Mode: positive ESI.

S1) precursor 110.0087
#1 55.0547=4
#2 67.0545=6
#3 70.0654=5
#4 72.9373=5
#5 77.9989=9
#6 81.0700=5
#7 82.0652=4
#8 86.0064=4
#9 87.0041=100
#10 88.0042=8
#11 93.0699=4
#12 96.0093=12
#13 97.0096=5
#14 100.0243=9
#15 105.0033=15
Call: Likely magnesium adduct ion: MgC3H4NO2+. Eluted at 146 s.

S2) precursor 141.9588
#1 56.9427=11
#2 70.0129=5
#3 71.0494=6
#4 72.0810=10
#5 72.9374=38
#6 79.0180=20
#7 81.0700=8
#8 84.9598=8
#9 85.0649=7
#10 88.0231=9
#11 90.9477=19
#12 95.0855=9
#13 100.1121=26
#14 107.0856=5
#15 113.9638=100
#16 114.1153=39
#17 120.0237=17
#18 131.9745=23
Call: Reads as inorganic or metal-containing ion. Eluted at 146 s.

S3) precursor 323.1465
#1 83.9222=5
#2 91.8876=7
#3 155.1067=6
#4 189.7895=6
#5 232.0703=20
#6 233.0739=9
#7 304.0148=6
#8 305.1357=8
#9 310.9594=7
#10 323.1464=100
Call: Ion formula probably C15H24NaO6+. Eluted at 147 s.

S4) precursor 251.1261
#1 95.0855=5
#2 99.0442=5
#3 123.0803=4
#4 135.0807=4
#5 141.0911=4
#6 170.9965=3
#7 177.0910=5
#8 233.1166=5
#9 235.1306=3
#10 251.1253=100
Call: Ion formula probably C12H20NaO4+. Another ion of the same compound would help confirm this. Eluted at 147 s.
Peaks:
  m/z 251.1253 C12H20NaO4+ precursor
  m/z 177.0910 C11H13O2+ (loss of CH7NaO2)
  m/z 141.0911 C8H13O2+
  m/z 135.0807 C9H11O+
  m/z 123.0803 C8H11O+
  m/z 99.0442 C5H7O2+
  m/z 95.0855 C7H11+

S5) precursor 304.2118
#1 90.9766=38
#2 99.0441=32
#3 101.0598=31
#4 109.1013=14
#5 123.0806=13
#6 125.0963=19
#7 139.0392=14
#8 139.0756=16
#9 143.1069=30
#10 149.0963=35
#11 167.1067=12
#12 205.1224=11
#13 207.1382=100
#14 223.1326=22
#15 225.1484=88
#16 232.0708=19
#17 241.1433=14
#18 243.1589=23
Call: Likely formula C15H26O5 ([M+NH4]+, ion C15H30NO5+). Eluted at 148 s.
Peaks:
  m/z 243.1589 C13H23O4+ (loss of C2H7NO)
  m/z 241.1433 C13H21O4+ (loss of C2H9NO)
  m/z 225.1484 C13H21O3+ (loss of C2H9NO2)
  m/z 223.1326 C13H19O3+ (loss of C2H11NO2)
  m/z 207.1382 C13H19O2+ (loss of C2H11NO3)
  m/z 205.1224 C13H17O2+ (loss of C2H13NO3)
  m/z 167.1067 C10H15O2+
  m/z 149.0963 C10H13O+
  m/z 143.1069 C8H15O2+
  m/z 139.0756 C8H11O2+
  m/z 139.0392 C7H7O3+
  m/z 125.0963 C8H13O+
  m/z 123.0806 C8H11O+
  m/z 109.1013 C8H13+
  m/z 101.0598 C5H9O2+
  m/z 99.0441 C5H7O2+

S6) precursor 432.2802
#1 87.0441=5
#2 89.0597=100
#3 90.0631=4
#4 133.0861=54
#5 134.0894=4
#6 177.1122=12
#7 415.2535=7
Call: [M+NH4]+ of C18H38O10, probably Nonaethylene glycol, OCCOCCOCCOCCOCCOCCOCCOCCOCCO. Likely class: Organooxygen compounds. Eluted at 148 s.
Peaks:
  m/z 415.2535 C18H39O10+ (loss of NH3)
  m/z 177.1122 C8H17O4+ (*CCOCCOCCOCCO)
  m/z 133.0861 C6H13O3+ (*CCOCCOCCO)
  m/z 89.0597 C4H9O2+ (*CCOCCO)
  m/z 87.0441 C4H7O2+
Structure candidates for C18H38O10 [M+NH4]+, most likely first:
  Nonaethylene glycol, OCCOCCOCCOCCOCCOCCOCCOCCOCCO: 0.87
  other: 0.13

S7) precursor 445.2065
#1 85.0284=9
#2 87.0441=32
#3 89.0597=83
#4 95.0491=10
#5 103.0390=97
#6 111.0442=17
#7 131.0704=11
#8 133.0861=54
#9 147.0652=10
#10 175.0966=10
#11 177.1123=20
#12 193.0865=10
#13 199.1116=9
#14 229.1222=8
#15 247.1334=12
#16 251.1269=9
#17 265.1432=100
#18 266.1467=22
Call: Tentatively dihydrophaseic acid 4-O-glucoside, CC(C=CC1(O)C2(C)COC1(C)CC(OC1OC(CO)C(O)C(O)C1O)C2)=CC(=O)O or a related isomer (C21H32O10, [M+H]+). Eluted at 149 s.
Peaks:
  m/z 265.1432 C15H21O4+
  m/z 247.1334 C15H19O3+
  m/z 229.1222 C15H17O2+
  m/z 199.1116 C14H15O+
  m/z 193.0865 C11H13O3+
  m/z 177.1123 C8H17O4+
  m/z 175.0966 C8H15O4+
  m/z 147.0652 C6H11O4+
  m/z 133.0861 C6H13O3+
  m/z 131.0704 C6H11O3+
  m/z 111.0442 C6H7O2+
  m/z 103.0390 C4H7O3+
  m/z 95.0491 C6H7O+
  m/z 89.0597 C4H9O2+
  m/z 87.0441 C4H7O2+
  m/z 85.0284 C4H5O2+
Structure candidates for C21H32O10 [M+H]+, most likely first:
  dihydrophaseic acid 4-O-glucoside, CC(C=CC1(O)C2(C)COC1(C)CC(OC1OC(CO)C(O)C(O)C1O)C2)=CC(=O)O: 0.26
  other: 0.74

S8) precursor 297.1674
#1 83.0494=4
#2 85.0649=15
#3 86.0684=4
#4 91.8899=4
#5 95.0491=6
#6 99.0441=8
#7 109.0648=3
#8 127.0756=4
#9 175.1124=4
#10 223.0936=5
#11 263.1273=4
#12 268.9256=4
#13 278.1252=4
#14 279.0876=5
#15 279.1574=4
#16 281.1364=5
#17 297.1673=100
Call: Losses from the precursor: H2O to 279.1574. Small ions: 127.0756 C7H11O2+, 99.0441 C5H7O2+, 95.0491 C6H7O+, 85.0649 C5H9O+, 83.0494 C5H7O+. Ranked ion formulas (unconfirmed): C14H26NaO5+, score 0.35. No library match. Eluted at 150 s.

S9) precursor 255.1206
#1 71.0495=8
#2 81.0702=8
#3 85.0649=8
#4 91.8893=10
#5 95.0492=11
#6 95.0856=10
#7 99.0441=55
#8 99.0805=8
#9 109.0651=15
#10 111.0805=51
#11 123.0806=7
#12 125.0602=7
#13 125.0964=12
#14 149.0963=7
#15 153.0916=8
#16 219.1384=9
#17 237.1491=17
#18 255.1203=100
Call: Small ions: 125.0964 C8H13O+, 111.0805 C7H11O+, 99.0805 C6H11O+, 99.0441 C5H7O2+, 95.0856 C7H11+, 85.0649 C5H9O+, 81.0702 C6H9+, 71.0495 C4H7O+. No formula scored well. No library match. Eluted at 150 s.

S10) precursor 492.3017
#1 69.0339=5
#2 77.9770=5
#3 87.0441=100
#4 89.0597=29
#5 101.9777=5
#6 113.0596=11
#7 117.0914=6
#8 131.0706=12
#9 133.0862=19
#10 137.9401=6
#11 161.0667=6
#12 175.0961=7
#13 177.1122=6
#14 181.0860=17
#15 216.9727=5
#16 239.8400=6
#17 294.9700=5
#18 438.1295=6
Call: Tentatively OCCOCCOCCOCCOCCOOCCOCCOCCOCCOCCO or a related isomer (C20H42O12, [M+NH4]+). Likely class: Organooxygen compounds. Eluted at 150 s.
Peaks:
  m/z 181.0860 C10H13O3+
  m/z 177.1122 C8H17O4+
  m/z 175.0961 C8H15O4+
  m/z 133.0862 C6H13O3+
  m/z 131.0706 C6H11O3+
  m/z 117.0914 C6H13O2+
  m/z 113.0596 C6H9O2+
  m/z 89.0597 C4H9O2+
  m/z 87.0441 C4H7O2+
  m/z 69.0339 C4H5O+
Structure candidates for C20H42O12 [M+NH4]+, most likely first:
  OCCOCCOCCOCCOCCOOCCOCCOCCOCCOCCO: 0.19
  other: 0.81

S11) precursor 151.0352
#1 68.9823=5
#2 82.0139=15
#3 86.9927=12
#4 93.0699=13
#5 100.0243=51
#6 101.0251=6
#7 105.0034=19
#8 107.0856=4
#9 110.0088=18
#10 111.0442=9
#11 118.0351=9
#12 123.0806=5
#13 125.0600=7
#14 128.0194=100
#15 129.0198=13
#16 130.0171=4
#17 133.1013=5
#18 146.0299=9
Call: Likely magnesium adduct ion: MgC5H7N2O2+. Eluted at 151 s.

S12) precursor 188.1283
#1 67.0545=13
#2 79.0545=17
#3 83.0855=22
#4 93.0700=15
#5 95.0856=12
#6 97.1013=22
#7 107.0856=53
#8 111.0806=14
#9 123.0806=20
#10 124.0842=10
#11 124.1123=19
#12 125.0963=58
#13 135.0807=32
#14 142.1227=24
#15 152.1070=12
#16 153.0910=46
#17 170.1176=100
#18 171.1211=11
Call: [M+H]+ of C9H17NO3; best candidate, uncertain: 9-amino-9-oxononanoic acid, NC(=O)CCCCCCCC(=O)O. Likely class: Fatty Acyls. Eluted at 151 s.
Peaks:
  m/z 170.1176 C9H16NO2+ (loss of H2O)
  m/z 153.0910 C9H13O2+ (loss of H2O + NH3)
  m/z 152.1070 C9H14NO+ (loss of 2 H2O)
  m/z 142.1227 C8H16NO+ (loss of CH2O2)
  m/z 135.0807 C9H11O+ (loss of 2 H2O + NH3)
  m/z 125.0963 C8H13O+ (loss of CH5NO2)
  m/z 124.1123 C8H14N+ (loss of CH2O2 + H2O)
  m/z 123.0806 C8H11O+ (loss of CH7NO2)
  m/z 111.0806 C7H11O+ (loss of C2H7NO2)
  m/z 107.0856 C8H11+ (loss of CH7NO3)
  m/z 97.1013 C7H13+ (loss of C2H5NO3)
  m/z 95.0856 C7H11+ (loss of C2H7NO3)
  m/z 93.0700 C7H9+ (loss of C2H9NO3)
  m/z 83.0855 C6H11+
  m/z 79.0545 C6H7+
  m/z 67.0545 C5H7+
Structure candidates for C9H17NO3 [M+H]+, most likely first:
  9-amino-9-oxononanoic acid, NC(=O)CCCCCCCC(=O)O: 0.51
  8-amino-7-oxononanoic acid, CC(N)C(=O)CCCCCC(=O)O: 0.07
  8-amino-2-methyl-8-oxooctanoic acid, CC(CCCCCC(N)=O)C(=O)O: 0.05
  other: 0.37

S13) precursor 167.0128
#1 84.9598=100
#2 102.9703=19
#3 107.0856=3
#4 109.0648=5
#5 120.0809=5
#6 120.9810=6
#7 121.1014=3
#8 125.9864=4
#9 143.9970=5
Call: Reads as inorganic or metal-containing ion. Eluted at 152 s.

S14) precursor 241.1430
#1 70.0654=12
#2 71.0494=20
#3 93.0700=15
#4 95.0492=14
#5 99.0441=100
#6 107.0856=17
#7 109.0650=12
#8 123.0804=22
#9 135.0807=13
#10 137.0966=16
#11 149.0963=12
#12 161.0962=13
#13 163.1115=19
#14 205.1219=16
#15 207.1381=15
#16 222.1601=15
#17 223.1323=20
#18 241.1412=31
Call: Losses from the precursor: H2O to 223.1323, 2 H2O to 205.1219. Small ions: 163.1115 C11H15O+, 149.0963 C10H13O+, 137.0966 C9H13O+, 135.0807 C9H11O+, 123.0804 C8H11O+, 109.0650 C7H9O+, 107.0856 C8H11+, 99.0441 C5H7O2+, 95.0492 C6H7O+, 93.0700 C7H9+, 71.0494 C4H7O+, 70.0654 C4H8N+. No formula scored well. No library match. Eluted at 153 s.

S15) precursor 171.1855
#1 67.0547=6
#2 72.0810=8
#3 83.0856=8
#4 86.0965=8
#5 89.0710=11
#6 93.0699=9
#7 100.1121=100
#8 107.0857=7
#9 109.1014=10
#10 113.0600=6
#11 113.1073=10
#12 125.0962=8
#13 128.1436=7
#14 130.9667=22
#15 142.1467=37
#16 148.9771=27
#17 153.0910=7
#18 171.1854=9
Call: Likely formula C10H22N2 ([M+H]+, ion C10H23N2+). Eluted at 153 s.
Peaks:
  m/z 171.1854 C10H23N2+ precursor
  m/z 128.1436 C8H18N+ (loss of C2H5N)
  m/z 113.1073 C6H13N2+ (loss of C4H10)
  m/z 100.1121 C6H14N+ (loss of C4H9N)
  m/z 93.0699 C7H9+ (loss of C3H14N2)
  m/z 86.0965 C5H12N+ (loss of C5H11N)
  m/z 83.0856 C6H11+ (loss of C4H12N2)
  m/z 72.0810 C4H10N+ (loss of C6H13N)
  m/z 67.0547 C5H7+

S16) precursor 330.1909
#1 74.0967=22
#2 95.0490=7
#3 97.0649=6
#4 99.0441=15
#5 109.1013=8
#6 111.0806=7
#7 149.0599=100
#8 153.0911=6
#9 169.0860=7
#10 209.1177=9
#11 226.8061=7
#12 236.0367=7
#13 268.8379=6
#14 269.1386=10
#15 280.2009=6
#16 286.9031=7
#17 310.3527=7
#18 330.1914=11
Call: Ion formula probably C16H28NO6+. Eluted at 153 s.
Peaks:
  m/z 330.1914 C16H28NO6+ precursor
  m/z 269.1386 C14H21O5+ (loss of C2H7NO)
  m/z 209.1177 C12H17O3+
  m/z 169.0860 C9H13O3+
  m/z 153.0911 C9H13O2+
  m/z 149.0599 C9H9O2+
  m/z 111.0806 C7H11O+
  m/z 109.1013 C8H13+
  m/z 99.0441 C5H7O2+
  m/z 97.0649 C6H9O+
  m/z 95.0490 C6H7O+
  m/z 74.0967 C4H12N+

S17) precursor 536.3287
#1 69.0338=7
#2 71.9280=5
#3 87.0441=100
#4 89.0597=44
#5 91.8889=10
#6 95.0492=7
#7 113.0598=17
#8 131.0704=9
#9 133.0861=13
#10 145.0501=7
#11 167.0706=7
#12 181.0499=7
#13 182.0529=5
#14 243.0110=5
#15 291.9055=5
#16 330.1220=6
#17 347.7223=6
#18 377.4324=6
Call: Likely formula C22H46O13 ([M+NH4]+, ion C22H50NO13+). Eluted at 155 s.
Peaks:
  m/z 181.0499 C9H9O4+
  m/z 167.0706 C9H11O3+
  m/z 145.0501 C6H9O4+
  m/z 133.0861 C6H13O3+
  m/z 131.0704 C6H11O3+
  m/z 113.0598 C6H9O2+
  m/z 95.0492 C6H7O+
  m/z 89.0597 C4H9O2+
  m/z 87.0441 C4H7O2+
  m/z 69.0338 C4H5O+

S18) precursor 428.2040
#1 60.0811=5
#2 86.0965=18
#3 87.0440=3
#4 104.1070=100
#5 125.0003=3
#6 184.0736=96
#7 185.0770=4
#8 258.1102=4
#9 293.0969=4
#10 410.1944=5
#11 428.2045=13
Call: Probably LPC 9:1;O2, C17H34NO9P, as [M+H]+. Eluted at 155 s.
Peaks:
  m/z 428.2045 C17H35NO9P+ precursor
  m/z 410.1944 C17H33NO8P+ (loss of H2O)
  m/z 184.0736 C5H15NO4P+
  m/z 104.1070 C5H14NO+
  m/z 86.0965 C5H12N+
  m/z 60.0811 C3H10N+

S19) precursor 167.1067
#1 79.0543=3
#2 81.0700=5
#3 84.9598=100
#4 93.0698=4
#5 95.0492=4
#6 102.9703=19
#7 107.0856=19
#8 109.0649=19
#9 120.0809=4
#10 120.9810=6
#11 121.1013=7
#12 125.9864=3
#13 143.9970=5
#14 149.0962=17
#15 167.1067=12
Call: Likely formula C10H14O2 ([M+H]+, ion C10H15O2+). Some main peaks are unassigned, so the spectrum may be mixed. Eluted at 156 s.

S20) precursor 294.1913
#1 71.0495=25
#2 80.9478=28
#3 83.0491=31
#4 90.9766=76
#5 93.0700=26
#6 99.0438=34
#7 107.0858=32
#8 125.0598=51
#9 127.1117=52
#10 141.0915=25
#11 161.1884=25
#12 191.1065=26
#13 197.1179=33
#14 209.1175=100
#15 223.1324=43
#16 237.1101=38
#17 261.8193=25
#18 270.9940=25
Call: Likely formula C13H24O6 ([M+NH4]+, ion C13H28NO6+). This scan alone may not settle the call. Eluted at 156 s.
Peaks:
  m/z 223.1324 C13H19O3+ (loss of H9NO3)
  m/z 209.1175 C12H17O3+ (loss of CH11NO3)
  m/z 197.1179 C11H17O3+ (loss of C2H11NO3)
  m/z 191.1065 C12H15O2+
  m/z 141.0915 C8H13O2+
  m/z 127.1117 C8H15O+
  m/z 125.0598 C7H9O2+
  m/z 107.0858 C8H11+
  m/z 99.0438 C5H7O2+
  m/z 93.0700 C7H9+
  m/z 83.0491 C5H7O+
  m/z 71.0495 C4H7O+

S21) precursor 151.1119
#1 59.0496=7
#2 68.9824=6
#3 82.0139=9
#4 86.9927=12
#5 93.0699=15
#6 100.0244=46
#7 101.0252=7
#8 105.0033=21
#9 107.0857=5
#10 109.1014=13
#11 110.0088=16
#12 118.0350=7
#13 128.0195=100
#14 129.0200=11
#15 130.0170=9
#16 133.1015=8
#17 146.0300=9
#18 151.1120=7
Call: Ion formula C10H15O+; adduct and structure open. Some main peaks are unassigned, so the spectrum may be mixed. Eluted at 157 s.

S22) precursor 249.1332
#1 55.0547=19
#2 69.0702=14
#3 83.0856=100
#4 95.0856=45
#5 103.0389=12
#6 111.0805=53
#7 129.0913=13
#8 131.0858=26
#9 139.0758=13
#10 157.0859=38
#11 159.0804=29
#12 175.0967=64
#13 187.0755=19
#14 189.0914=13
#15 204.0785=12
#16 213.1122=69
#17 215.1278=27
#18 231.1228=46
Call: A weak lead: MG 8:1;O2, C11H20O6, [M+H]+. Eluted at 157 s.
Peaks:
  m/z 231.1228 C11H19O5+ (loss of H2O)
  m/z 213.1122 C11H17O4+ (loss of 2 H2O)
  m/z 175.0967 C8H15O4+ (loss of C3H6O2)
  m/z 159.0804 C11H11O+ (loss of H10O5)
  m/z 157.0859 C8H13O3+ (loss of C3H8O3)
  m/z 139.0758 C8H11O2+
  m/z 131.0858 C10H11+
  m/z 129.0913 C7H13O2+
  m/z 111.0805 C7H11O+
  m/z 103.0389 C4H7O3+
  m/z 95.0856 C7H11+
  m/z 83.0856 C6H11+
  m/z 69.0702 C5H9+
  m/z 55.0547 C4H7+

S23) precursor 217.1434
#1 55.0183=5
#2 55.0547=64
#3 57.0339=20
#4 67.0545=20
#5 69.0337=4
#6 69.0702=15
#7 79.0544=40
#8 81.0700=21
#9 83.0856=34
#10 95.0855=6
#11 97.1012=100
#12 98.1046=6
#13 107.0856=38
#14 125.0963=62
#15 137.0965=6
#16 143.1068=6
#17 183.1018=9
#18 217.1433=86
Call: A weak lead: MG 8:0;O, C11H22O5, [M+H-H2O]+. Eluted at 158 s.
Peaks:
  m/z 217.1433 C11H21O4+ precursor
  m/z 183.1018 C10H15O3+ (loss of CH6O)
  m/z 143.1068 C8H15O2+ (loss of C3H6O2)
  m/z 137.0965 C9H13O+ (loss of C2H8O3)
  m/z 125.0963 C8H13O+ (loss of C3H8O3)
  m/z 107.0856 C8H11+
  m/z 97.1012 C7H13+
  m/z 95.0855 C7H11+
  m/z 83.0856 C6H11+
  m/z 81.0700 C6H9+
  m/z 79.0544 C6H7+
  m/z 69.0702 C5H9+
  m/z 69.0337 C4H5O+
  m/z 67.0545 C5H7+
  m/z 57.0339 C3H5O+
  m/z 55.0547 C4H7+
  m/z 55.0183 C3H3O+

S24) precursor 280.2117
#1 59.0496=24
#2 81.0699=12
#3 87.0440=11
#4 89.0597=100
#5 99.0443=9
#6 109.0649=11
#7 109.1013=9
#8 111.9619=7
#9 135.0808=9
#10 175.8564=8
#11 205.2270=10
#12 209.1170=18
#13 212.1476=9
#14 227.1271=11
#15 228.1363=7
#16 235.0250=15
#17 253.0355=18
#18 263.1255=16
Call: Ion formula probably C13H30NO5+. Another ion of the same compound would help confirm this. Eluted at 158 s.
Peaks:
  m/z 135.0808 C9H11O+
  m/z 109.1013 C8H13+
  m/z 109.0649 C7H9O+
  m/z 99.0443 C5H7O2+
  m/z 89.0597 C4H9O2+
  m/z 87.0440 C4H7O2+
  m/z 81.0699 C6H9+
  m/z 59.0496 C3H7O+

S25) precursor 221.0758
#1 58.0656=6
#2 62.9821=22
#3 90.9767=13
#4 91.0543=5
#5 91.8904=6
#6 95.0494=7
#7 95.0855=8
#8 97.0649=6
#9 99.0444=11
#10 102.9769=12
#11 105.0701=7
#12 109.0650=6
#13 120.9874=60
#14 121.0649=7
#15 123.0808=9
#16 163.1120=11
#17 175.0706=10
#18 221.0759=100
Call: Losses from the precursor: CH2O2 to 175.0706. Small ions: 121.0649 C8H9O+, 109.0650 C7H9O+, 105.0701 C8H9+, 95.0855 C7H11+, 95.0494 C6H7O+, 91.0543 C7H7+, 58.0656 C3H8N+. No formula scored well. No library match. Eluted at 159 s.

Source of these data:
Species: Homo sapiens
Mass spectrometer: Q Exactive
Study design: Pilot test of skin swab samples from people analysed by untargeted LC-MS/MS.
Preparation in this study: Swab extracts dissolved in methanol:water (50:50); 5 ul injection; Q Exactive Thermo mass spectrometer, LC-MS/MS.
Run details: extract: methanol:water (50:50); material: skin swab; method: Q Exactive, LC-MS/MS
Project: CMI Loreal pilot swab samples test
MassIVE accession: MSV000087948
